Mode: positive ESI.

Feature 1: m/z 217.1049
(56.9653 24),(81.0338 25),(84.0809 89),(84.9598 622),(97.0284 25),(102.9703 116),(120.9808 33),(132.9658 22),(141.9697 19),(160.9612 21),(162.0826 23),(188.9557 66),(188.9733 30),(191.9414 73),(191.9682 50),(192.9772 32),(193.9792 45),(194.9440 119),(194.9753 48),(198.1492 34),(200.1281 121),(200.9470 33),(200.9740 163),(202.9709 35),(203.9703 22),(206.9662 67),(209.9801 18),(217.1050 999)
Reads as inorganic or metal-containing ion. A better scan would help confirm this. Eluted at 0.2 min.

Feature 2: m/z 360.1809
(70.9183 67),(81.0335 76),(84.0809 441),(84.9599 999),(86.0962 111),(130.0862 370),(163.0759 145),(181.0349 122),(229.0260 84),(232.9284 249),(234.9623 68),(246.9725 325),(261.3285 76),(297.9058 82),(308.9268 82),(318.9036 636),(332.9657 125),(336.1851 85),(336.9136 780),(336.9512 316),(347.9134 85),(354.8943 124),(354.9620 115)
Small ions: 86.0962 C5H12N+, 84.0809 C5H10N+. Commonly read as 84.0809 (lysine or pipecolate immonium), though other structures fit. Eluted at 0.2 min.

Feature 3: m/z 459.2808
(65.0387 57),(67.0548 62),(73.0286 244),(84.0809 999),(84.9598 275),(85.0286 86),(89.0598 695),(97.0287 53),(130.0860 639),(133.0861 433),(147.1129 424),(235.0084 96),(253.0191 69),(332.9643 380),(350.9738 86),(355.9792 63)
Small ions: 147.1129 C6H15N2O2+, 97.0287 C5H5O2+, 89.0598 C4H9O2+, 85.0286 C4H5O2+, 84.0809 C5H10N+, 73.0286 C3H5O2+, 67.0548 C5H7+, 65.0387 C5H5+. Commonly read as 89.0598 (polyethylene glycol unit), 84.0809 (lysine or pipecolate immonium), though other structures fit. Candidate ion formulas, none certain: C21H39N4O7+ 0.09. Eluted at 0.2 min.

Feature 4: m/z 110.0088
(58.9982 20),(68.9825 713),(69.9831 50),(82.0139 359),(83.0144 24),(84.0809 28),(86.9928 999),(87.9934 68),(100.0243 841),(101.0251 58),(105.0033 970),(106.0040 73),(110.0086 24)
Likely magnesium adduct ion: MgC3H4NO2+. Eluted at 0.2 min.

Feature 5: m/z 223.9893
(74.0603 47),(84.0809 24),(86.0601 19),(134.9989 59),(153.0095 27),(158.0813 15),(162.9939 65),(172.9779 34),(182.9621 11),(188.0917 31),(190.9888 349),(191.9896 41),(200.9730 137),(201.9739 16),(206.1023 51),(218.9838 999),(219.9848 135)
Reads as metal adduct ion. Eluted at 0.2 min.

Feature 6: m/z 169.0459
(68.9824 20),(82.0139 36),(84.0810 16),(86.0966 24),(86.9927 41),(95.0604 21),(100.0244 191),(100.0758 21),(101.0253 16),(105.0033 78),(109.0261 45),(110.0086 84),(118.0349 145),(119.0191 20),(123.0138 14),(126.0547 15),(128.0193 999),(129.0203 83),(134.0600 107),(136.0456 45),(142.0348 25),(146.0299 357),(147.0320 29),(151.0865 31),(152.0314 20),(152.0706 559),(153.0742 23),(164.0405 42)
Likely magnesium adduct ion: MgC5H9N2O3+. A better scan would help confirm this. Eluted at 0.3 min.

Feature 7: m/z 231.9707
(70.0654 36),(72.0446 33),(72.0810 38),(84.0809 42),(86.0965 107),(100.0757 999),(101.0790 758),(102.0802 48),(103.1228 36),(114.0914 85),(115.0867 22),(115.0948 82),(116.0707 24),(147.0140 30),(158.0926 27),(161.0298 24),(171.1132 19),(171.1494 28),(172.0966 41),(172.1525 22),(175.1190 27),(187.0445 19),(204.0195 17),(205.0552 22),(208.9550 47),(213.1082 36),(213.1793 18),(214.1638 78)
Reads as inorganic or metal-containing ion. A better scan would help confirm this. Eluted at 0.3 min.

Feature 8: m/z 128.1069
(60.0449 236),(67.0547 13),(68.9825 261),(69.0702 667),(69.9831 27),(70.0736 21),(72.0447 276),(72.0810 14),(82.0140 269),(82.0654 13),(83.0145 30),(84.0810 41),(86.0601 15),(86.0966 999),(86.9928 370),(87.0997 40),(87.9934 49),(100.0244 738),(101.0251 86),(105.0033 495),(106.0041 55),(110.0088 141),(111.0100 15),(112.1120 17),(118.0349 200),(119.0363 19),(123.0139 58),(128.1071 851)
Ion formula C7H14NO+; adduct and structure open. A better scan would help confirm this. Eluted at 0.3 min.

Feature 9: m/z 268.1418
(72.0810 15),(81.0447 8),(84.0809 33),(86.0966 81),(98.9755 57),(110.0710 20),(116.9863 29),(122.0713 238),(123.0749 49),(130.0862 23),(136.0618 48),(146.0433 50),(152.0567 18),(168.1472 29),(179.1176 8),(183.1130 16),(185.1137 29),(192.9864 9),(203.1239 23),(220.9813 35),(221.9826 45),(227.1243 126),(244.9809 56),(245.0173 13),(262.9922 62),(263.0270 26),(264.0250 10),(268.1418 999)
[M+Na]+ of C14H19N3O; best candidate, uncertain: Oxolamine, CCN(CC)CCc1nc(-c2ccccc2)no1. Eluted at 0.3 min.

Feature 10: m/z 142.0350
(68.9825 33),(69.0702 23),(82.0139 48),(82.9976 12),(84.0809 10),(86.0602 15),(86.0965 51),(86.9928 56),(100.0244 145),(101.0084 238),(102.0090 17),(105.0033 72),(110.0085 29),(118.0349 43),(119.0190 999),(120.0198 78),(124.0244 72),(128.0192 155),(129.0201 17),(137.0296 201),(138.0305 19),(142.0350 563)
Precursor loses C2H2O to 100.0244. Eluted at 0.3 min.

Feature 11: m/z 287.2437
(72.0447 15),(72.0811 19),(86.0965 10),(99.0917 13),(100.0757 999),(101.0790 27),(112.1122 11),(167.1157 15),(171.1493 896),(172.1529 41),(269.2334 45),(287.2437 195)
Likely N1,N12-Diacetylspermine, CC(=O)NCCCNCCCCNCCCNC(C)=O (C14H30N4O2, [M+H]+). Likely class: Carboximidic acids and derivatives. Eluted at 0.3 min.
Chance of each structure for C14H30N4O2 [M+H]+: N1,N12-Diacetylspermine, CC(=O)NCCCNCCCCNCCCNC(C)=O 0.73; other 0.27
Annotated peaks: 287.2437: precursor; 269.2334: C14H29N4O+ (H2O lost); 171.1493: C9H19N2O+ (piece *CCCCNCCCNC(C)=O); 100.0757: C5H10NO+ (piece *CCCNC(C)=O)

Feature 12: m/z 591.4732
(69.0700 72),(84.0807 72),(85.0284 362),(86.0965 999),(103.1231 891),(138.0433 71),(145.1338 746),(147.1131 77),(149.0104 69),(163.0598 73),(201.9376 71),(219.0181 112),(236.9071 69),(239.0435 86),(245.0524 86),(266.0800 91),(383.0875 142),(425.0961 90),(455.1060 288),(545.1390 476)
Best ion formula, uncertain: C35H63N2O5+. Eluted at 0.3 min.
Annotated peaks: 163.0598: C6H11O5+; 147.1131: C6H15N2O2+; 145.1338: C7H17N2O+; 103.1231: C5H15N2+; 86.0965: C5H12N+; 85.0284: C4H5O2+; 84.0807: C5H10N+; 69.0700: C5H9+

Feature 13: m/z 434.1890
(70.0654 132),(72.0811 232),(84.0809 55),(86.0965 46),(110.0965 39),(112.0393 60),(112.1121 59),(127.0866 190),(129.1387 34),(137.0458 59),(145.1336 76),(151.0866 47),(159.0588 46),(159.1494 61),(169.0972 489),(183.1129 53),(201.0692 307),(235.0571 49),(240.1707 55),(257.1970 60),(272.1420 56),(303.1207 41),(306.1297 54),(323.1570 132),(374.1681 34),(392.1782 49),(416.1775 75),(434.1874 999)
Ion C17H32N5O4S2+, likely [M+H]+ of C17H31N5O4S2; structure open. Likely class: Carboxylic acids and derivatives. Eluted at 0.4 min.
Annotated peaks: 434.1874: precursor; 416.1775: C17H30N5O3S2+ (H2O lost); 392.1782: C15H30N5O3S2+ (C2H2O lost); 374.1681: C15H28N5O2S2+ (C2H4O2 lost); 323.1570: C12H27N4O2S2+; 306.1297: C12H24N3O2S2+; 303.1207: C13H23N2O2S2+; 272.1420: C12H22N3O2S+; 257.1970: C12H25N4O2+; 240.1707: C12H22N3O2+; 183.1129: C9H15N2O2+; 169.0972: C8H13N2O2+; 159.1494: C8H19N2O+; 159.0588: C6H11N2OS+; 151.0866: C8H11N2O+; 145.1336: C7H17N2O+; 129.1387: C7H17N2+; 127.0866: C6H11N2O+; 112.1121: C7H14N+; 112.0393: C5H6NO2+; 110.0965: C7H12N+; 86.0965: C5H12N+; 84.0809: C5H10N+; 72.0811: C4H10N+; 70.0654: C4H8N+

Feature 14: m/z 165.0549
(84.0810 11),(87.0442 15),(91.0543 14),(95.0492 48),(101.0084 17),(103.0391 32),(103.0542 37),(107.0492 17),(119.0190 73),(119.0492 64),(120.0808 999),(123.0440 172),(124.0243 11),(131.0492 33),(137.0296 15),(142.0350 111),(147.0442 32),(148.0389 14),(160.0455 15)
Precursor loses C2H2O to 123.0440. Eluted at 0.4 min.

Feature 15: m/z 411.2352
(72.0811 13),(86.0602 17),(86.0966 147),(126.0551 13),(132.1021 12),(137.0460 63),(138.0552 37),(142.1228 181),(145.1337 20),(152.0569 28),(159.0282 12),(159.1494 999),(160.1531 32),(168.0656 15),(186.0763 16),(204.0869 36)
Ion C17H35N2O9+, likely [M+H]+ of C17H34N2O9; structure open. A better scan would help confirm this. Eluted at 0.4 min.
Annotated peaks: 159.1494: C8H19N2O+; 142.1228: C8H16NO+; 86.0966: C5H12N+

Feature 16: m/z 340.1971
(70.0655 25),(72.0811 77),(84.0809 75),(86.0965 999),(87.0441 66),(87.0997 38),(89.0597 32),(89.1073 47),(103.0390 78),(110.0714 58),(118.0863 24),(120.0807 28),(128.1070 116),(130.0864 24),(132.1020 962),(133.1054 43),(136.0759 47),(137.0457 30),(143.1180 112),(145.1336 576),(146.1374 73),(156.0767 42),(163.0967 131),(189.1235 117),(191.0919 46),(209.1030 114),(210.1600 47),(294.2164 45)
Best ion formula, uncertain: C14H30NO8+. Eluted at 0.4 min.
Annotated peaks: 209.1030: C8H17O6+; 191.0919: C8H15O5+; 163.0967: C7H15O4+; 136.0759: C8H10NO+; 132.1020: C6H14NO2+; 128.1070: C7H14NO+; 103.0390: C4H7O3+; 87.0441: C4H7O2+; 86.0965: C5H12N+; 84.0809: C5H10N+; 72.0811: C4H10N+

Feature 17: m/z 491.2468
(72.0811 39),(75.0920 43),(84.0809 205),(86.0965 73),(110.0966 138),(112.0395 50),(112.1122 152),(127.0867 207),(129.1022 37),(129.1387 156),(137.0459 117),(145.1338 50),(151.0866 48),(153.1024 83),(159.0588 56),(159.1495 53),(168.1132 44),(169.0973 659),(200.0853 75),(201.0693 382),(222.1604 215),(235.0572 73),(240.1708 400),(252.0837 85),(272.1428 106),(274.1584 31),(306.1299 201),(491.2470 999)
Small ions: 159.1495 C8H19N2O+, 145.1338 C7H17N2O+, 129.1387 C7H17N2+, 112.1122 C7H14N+, 112.0395 C5H6NO2+, 110.0966 C7H12N+, 86.0965 C5H12N+, 84.0809 C5H10N+, 75.0920 C3H11N2+, 72.0811 C4H10N+. Commonly read as 84.0809 (lysine or pipecolate immonium), though other structures fit. Eluted at 0.4 min.

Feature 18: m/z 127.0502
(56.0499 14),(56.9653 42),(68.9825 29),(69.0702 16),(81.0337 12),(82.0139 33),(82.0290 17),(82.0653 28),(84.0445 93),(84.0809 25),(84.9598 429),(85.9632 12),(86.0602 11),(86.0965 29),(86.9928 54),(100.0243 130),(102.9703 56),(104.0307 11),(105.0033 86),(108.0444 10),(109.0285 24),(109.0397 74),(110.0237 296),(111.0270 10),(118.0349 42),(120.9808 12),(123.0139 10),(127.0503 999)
Likely Thymine, Cc1cnc(O)nc1O (C5H6N2O2, [M+H]+). Eluted at 0.4 min.

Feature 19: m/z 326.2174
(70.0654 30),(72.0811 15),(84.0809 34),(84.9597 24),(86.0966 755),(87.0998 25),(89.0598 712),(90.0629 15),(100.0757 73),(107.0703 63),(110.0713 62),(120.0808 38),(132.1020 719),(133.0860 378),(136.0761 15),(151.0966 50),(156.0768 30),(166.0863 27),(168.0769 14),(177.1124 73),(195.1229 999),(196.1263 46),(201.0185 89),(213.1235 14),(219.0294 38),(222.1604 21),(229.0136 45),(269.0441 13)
Best ion formula, uncertain: C14H32NO7+. This ion alone may not settle the call. Eluted at 0.5 min.
Annotated peaks: 195.1229: C8H19O5+; 177.1124: C8H17O4+; 151.0966: C6H15O4+; 132.1020: C6H14NO2+; 107.0703: C4H11O3+; 100.0757: C5H10NO+; 89.0598: C4H9O2+; 86.0966: C5H12N+

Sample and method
Source: Homo sapiens
Instrument: Q Exactive
Study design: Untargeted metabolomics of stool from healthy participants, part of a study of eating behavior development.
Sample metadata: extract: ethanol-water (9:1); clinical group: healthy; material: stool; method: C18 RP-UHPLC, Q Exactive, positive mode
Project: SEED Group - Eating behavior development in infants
Keywords: Metabolomics
